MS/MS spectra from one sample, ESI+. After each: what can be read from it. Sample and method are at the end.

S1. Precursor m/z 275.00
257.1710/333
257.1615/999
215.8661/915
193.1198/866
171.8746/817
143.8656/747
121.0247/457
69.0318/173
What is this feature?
Likely inorganic or metal-containing ion. A better scan would help confirm this. tR 16.4 min.

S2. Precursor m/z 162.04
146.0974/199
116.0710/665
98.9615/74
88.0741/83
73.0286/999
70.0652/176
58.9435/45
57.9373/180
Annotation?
Low-mass fragments fit 73.0286 C3H5O2+. tR 16.3 min.

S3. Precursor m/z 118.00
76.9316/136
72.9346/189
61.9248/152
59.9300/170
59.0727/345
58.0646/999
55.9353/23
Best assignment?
Likely inorganic or metal-containing ion. A better scan would help confirm this. tR 16.4 min.

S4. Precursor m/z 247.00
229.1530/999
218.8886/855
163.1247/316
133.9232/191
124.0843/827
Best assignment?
Likely inorganic or metal-containing ion. A better scan would help confirm this. tR 16.4 min.

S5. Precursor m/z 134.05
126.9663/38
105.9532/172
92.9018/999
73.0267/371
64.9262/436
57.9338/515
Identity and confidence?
Likely inorganic or metal-containing ion. tR 16.4 min.

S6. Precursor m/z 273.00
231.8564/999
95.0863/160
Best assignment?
Likely inorganic or metal-containing ion. tR 16.4 min.

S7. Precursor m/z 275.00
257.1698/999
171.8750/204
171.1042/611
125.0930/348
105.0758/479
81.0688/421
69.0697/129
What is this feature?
Likely inorganic or metal-containing ion. A better scan would help confirm this. tR 16.3 min.

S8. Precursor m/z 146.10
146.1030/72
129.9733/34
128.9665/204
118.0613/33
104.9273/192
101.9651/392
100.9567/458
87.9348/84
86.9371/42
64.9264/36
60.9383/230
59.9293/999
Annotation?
Likely inorganic or metal-containing ion. tR 16.4 min.

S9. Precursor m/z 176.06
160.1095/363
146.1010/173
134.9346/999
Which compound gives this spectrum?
Likely inorganic or metal-containing ion. A better scan would help confirm this. tR 16.3 min.

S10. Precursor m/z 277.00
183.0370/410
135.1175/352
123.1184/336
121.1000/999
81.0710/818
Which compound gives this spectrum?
Likely inorganic or metal-containing ion. A better scan would help confirm this. tR 16.3 min.

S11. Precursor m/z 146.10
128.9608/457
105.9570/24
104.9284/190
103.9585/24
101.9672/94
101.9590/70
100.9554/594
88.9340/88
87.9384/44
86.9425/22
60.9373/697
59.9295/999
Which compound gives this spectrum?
Likely inorganic or metal-containing ion. tR 16.3 min.

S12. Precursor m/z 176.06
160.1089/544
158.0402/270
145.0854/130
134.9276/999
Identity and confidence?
Likely inorganic or metal-containing ion. A better scan would help confirm this. tR 16.4 min.

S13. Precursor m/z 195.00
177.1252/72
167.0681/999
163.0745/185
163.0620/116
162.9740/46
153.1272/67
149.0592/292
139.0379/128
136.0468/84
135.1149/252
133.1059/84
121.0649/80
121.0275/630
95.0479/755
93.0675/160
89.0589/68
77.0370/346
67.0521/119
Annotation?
Not annotated. tR 16.4 min.

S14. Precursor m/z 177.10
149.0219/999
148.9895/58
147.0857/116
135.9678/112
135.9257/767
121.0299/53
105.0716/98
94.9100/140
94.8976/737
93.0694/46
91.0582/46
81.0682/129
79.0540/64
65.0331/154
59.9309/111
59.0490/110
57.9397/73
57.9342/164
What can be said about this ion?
Low-mass fragments fit 79.0540 C6H7+, 59.0490 C3H7O+. tR 16.4 min.

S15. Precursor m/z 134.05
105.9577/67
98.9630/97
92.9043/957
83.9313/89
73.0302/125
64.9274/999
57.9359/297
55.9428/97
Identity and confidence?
Likely inorganic or metal-containing ion. tR 16.3 min.

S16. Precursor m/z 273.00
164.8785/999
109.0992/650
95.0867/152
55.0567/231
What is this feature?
Likely inorganic or metal-containing ion. A better scan would help confirm this. tR 16.3 min.

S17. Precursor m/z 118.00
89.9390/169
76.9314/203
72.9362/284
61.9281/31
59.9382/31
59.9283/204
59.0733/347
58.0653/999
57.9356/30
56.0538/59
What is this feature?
Likely inorganic or metal-containing ion. A better scan would help confirm this. tR 16.3 min.

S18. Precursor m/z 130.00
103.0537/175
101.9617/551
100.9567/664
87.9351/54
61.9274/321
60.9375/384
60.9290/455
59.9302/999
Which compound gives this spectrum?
Likely inorganic or metal-containing ion. tR 16.3 min.

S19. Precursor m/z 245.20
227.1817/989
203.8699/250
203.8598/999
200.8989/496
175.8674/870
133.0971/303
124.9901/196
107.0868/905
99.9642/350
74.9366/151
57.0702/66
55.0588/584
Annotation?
Likely inorganic or metal-containing ion. A better scan would help confirm this. tR 16.4 min.

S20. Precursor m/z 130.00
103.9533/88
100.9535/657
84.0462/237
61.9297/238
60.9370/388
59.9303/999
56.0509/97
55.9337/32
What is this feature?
Likely inorganic or metal-containing ion. tR 16.4 min.

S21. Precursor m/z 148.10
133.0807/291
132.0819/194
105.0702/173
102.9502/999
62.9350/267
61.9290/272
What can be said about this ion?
Likely inorganic or metal-containing ion. tR 16.4 min.

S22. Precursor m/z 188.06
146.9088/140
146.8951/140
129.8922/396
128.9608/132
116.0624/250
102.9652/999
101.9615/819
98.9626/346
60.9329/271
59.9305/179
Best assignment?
Likely inorganic or metal-containing ion. tR 16.3 min.

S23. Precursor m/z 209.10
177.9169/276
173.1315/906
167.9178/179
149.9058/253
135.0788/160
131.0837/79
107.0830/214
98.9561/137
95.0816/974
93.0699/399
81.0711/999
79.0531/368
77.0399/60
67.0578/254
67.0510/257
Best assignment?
Likely inorganic or metal-containing ion. A better scan would help confirm this. tR 16.4 min.

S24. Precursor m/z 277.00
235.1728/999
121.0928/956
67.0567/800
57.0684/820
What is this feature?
Likely inorganic or metal-containing ion. A better scan would help confirm this. tR 16.4 min.

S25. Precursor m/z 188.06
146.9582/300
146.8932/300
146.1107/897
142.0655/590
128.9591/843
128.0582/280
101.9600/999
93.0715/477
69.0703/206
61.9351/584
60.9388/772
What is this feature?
Likely inorganic or metal-containing ion. A better scan would help confirm this. tR 16.4 min.

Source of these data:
Sample origin: Mus musculus
Mass spectrometer: ABI Sciex 5600 TripleTOF
Genotype: Ahr heterozygous (Ahr+/-)
Treatment: none (chow diet)
Material: serum
This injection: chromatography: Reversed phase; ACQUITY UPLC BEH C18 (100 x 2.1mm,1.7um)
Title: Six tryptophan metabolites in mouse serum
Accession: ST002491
